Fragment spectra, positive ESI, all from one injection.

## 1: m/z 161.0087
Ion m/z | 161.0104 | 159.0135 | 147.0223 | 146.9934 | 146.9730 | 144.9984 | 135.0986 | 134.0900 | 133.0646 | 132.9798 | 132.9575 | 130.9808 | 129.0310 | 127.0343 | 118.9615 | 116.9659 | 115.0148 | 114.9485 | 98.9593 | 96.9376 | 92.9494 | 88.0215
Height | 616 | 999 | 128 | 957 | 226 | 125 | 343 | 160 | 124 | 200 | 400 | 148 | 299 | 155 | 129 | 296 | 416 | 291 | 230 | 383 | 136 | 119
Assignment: Neutral losses: C3H6 to 118.9615. Eluted at 4.4 min.

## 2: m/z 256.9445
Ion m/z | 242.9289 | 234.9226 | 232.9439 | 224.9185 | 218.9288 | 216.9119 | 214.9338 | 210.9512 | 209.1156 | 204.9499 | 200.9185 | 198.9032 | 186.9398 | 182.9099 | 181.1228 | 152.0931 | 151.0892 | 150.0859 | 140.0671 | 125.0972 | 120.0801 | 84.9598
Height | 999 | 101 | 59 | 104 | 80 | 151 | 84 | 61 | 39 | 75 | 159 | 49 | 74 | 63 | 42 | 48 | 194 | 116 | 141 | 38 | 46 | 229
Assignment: Likely inorganic or metal-containing ion. Eluted at 4.4 min.

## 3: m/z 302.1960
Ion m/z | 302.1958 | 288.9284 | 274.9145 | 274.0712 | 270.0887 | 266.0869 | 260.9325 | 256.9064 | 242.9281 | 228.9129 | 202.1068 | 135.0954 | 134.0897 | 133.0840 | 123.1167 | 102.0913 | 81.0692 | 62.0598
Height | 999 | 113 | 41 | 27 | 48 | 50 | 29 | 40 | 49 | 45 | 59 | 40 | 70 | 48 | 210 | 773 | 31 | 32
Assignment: [M+H]+ of C15H27NO5; best candidate, uncertain: CC1(C)CC(OC(=O)CCC(=O)O)CC(C)(C)N1CCO. This scan alone may not settle the call. Eluted at 4.4 min.
Possible structures for C15H27NO5 [M+H]+ (probability): CC1(C)CC(OC(=O)CCC(=O)O)CC(C)(C)N1CCO (0.60); CC1(C)CC(O)CC(C)(C)N1CCOC(=O)CCC(=O)O (0.04); CCON1C(C)(C)CC(OC(=O)CCC(=O)O)CC1(C)C (0.03); CC(O)N1C(C)(C)CC(OC(=O)CCC(=O)O)CC1(C)C (0.03); other (0.30)
Assigned peaks: 62.0598 C2H8NO+; 81.0692 C6H9+; 102.0913 C5H12NO+; 123.1167 C9H15+; 202.1068 C9H16NO4+; 302.1958 C15H28NO5+ (precursor)

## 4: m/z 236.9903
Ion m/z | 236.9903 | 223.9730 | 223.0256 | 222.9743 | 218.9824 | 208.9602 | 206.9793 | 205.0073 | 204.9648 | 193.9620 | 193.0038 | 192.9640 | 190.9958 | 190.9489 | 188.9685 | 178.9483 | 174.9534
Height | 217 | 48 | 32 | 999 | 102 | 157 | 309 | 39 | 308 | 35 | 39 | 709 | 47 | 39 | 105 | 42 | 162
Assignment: Likely inorganic or metal-containing ion. Eluted at 4.4 min.

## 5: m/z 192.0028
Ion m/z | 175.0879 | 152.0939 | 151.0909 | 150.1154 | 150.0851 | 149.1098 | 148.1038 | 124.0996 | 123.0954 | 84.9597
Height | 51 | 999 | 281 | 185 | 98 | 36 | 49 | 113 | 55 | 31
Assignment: Likely inorganic or metal-containing ion. This scan alone may not settle the call. Eluted at 4.4 min.

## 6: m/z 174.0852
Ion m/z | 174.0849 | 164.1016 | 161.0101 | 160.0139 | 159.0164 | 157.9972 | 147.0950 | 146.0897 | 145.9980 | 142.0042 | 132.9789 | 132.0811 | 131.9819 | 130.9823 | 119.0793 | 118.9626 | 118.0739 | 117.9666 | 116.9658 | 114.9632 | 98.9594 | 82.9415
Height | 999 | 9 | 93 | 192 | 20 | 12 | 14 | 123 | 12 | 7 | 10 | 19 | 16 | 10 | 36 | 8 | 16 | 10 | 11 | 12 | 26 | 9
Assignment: Neutral losses: CO to 146.0897. Eluted at 4.4 min.

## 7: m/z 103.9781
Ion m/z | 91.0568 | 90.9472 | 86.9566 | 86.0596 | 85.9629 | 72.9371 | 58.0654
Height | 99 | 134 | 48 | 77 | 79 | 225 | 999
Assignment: No annotation. Eluted at 4.4 min.

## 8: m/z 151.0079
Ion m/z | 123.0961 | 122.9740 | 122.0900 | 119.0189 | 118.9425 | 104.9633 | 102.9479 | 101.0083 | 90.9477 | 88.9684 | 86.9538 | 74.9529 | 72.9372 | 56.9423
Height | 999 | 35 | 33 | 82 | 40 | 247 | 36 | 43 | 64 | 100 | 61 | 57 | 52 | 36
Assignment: Likely inorganic or metal-containing ion. Eluted at 4.4 min.

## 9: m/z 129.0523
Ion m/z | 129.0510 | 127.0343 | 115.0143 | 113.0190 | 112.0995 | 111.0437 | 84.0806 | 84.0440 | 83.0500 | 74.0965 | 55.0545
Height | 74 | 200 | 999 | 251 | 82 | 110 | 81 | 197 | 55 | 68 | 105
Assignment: Reads as magnesium adduct ion (MgC6H10Na+). Eluted at 4.4 min.

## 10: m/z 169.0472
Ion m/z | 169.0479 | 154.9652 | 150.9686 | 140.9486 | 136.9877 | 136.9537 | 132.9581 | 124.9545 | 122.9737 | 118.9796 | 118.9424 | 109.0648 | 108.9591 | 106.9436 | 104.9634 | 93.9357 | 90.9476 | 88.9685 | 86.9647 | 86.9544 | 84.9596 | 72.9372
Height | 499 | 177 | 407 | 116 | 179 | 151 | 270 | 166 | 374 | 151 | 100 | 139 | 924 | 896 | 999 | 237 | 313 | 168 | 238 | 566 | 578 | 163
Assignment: Likely inorganic or metal-containing ion. Eluted at 4.4 min.

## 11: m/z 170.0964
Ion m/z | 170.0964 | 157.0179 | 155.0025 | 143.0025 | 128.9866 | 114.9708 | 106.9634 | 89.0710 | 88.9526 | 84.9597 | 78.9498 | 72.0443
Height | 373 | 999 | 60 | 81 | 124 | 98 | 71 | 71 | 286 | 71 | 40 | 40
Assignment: Tentative composition C12H12N+. Much of the strong signal is not assigned to this ion. Eluted at 4.4 min.

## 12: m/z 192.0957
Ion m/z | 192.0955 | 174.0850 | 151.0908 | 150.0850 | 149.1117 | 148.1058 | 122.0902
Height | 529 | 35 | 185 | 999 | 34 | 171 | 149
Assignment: Neutral losses: C2H2O to 150.0850, CO2 to 148.1058. Eluted at 4.4 min.

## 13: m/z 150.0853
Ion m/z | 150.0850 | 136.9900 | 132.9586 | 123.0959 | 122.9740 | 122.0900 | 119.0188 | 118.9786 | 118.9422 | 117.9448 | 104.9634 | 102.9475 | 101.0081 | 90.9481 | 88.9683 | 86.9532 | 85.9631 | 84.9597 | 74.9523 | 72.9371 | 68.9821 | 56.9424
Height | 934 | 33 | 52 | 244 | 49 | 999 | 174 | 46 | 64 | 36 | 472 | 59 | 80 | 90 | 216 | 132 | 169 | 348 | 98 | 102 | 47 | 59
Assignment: Likely inorganic or metal-containing ion. This scan alone may not settle the call. Eluted at 4.4 min.

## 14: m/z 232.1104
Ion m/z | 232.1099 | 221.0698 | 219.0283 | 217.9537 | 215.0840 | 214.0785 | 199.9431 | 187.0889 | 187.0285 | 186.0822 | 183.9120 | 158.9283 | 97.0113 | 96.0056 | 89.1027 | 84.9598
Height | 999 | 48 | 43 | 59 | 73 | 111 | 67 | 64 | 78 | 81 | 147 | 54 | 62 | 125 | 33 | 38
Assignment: Neutral losses: NH3 to 215.0840, CH3NO to 187.0889. Eluted at 4.4 min.

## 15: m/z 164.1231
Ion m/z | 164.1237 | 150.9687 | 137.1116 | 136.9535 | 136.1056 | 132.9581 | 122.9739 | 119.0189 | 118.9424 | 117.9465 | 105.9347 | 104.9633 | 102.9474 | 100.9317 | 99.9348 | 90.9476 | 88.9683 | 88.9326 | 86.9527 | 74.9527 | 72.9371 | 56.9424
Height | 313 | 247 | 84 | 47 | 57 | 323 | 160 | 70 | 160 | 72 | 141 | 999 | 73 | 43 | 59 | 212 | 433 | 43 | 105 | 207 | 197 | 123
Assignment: Likely inorganic or metal-containing ion. Eluted at 4.4 min.

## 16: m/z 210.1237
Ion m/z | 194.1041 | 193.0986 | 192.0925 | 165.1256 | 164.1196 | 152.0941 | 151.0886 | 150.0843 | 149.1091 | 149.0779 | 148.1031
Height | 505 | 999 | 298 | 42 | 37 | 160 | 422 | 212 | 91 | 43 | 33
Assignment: Tentative composition C10H16N3O2+. Eluted at 4.4 min.

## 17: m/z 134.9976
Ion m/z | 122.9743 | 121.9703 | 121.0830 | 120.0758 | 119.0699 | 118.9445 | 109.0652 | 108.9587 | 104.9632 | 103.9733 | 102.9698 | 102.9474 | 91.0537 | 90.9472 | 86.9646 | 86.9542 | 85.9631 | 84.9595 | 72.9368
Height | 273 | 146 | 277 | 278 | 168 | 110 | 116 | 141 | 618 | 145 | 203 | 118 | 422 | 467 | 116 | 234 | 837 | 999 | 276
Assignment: Likely inorganic or metal-containing ion. Eluted at 4.4 min.

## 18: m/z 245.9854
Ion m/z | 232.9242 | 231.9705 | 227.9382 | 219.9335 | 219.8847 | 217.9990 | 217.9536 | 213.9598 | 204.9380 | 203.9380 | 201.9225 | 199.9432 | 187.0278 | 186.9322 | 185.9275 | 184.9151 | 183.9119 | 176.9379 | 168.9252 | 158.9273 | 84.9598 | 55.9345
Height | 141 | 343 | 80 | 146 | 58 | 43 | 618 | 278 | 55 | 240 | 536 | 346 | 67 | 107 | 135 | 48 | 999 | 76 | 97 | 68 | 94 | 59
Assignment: Likely inorganic or metal-containing ion. Eluted at 4.5 min.

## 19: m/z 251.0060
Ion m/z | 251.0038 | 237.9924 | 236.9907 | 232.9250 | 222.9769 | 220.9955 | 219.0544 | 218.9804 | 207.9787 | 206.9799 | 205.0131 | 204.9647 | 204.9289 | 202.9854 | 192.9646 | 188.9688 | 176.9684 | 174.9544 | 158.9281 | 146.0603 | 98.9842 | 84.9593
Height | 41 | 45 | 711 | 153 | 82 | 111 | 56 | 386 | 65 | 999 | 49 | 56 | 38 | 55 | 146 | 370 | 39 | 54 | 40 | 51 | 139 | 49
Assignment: Likely inorganic or metal-containing ion. Eluted at 4.5 min.

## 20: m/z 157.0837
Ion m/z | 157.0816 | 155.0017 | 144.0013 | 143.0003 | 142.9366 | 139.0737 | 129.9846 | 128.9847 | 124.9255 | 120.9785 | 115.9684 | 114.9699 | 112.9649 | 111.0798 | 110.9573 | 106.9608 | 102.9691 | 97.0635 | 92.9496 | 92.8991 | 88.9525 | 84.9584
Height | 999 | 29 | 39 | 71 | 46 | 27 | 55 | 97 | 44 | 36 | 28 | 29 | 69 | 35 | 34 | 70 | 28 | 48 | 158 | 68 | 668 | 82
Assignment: Likely inorganic or metal-containing ion. This scan alone may not settle the call. Eluted at 4.5 min.

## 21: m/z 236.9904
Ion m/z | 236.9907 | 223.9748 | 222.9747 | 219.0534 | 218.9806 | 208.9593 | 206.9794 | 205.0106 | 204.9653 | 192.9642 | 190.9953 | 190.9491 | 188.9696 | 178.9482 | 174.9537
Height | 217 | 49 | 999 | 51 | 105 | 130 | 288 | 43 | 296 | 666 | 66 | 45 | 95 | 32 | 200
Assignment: Likely inorganic or metal-containing ion. Eluted at 4.5 min.

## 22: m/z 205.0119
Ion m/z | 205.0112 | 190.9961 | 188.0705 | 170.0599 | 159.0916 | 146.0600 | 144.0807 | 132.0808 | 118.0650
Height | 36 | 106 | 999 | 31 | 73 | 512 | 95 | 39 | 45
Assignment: Likely inorganic or metal-containing ion. This scan alone may not settle the call. Eluted at 4.5 min.

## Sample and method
Species: Mus musculus
Acquired on: Q Exactive HF
This injection: material: pancreatic islets
Project: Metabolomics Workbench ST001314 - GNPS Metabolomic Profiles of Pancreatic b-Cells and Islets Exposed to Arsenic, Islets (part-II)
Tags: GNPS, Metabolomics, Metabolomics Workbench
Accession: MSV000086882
